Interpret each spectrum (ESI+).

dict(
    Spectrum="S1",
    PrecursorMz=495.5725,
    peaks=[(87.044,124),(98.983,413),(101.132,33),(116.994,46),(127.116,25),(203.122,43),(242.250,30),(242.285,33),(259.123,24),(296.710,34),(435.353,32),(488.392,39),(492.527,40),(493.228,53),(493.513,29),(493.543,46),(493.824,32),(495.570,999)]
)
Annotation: By mass alone: 101.132 C7H17+, 87.044 C4H7O2+. Retention 9.7 min.

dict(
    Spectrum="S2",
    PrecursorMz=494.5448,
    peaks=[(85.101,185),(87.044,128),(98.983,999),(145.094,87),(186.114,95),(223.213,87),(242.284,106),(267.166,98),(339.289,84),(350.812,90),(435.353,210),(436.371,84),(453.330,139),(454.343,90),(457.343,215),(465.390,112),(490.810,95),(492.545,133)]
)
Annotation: By mass alone: 87.044 C4H7O2+, 85.101 C6H13+. Retention 9.8 min.

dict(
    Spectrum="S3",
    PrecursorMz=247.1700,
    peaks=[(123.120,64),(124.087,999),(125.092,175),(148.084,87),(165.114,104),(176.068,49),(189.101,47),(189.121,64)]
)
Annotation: Tentative composition C16H23O2+. This scan alone may not settle the call. Some main peaks are unassigned, so the spectrum may be mixed. Retention 9.9 min.

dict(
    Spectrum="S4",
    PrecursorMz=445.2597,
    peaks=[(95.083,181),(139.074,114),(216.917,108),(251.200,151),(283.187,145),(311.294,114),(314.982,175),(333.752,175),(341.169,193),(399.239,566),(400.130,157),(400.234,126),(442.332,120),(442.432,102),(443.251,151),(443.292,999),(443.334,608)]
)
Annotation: Tentative composition C27H33N4O2+. This scan alone may not settle the call. Retention 10.3 min.

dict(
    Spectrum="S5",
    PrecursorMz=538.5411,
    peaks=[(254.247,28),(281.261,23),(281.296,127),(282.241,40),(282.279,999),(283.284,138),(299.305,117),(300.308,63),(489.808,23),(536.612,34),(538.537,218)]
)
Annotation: C34H69N2O2+; most likely C34H68N2O2 as [M+H]+. No structure assigned. What was isolated is the M+1 isotope of that ion. Retention 10.5 min.

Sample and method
Source: Homo sapiens
Mass spectrometer: maXis
Study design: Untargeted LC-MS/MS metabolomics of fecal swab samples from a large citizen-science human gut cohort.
Material: feces
Extract: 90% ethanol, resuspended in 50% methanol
Dataset: AmericanGut3K dataset
Tags: Fecal
Accession: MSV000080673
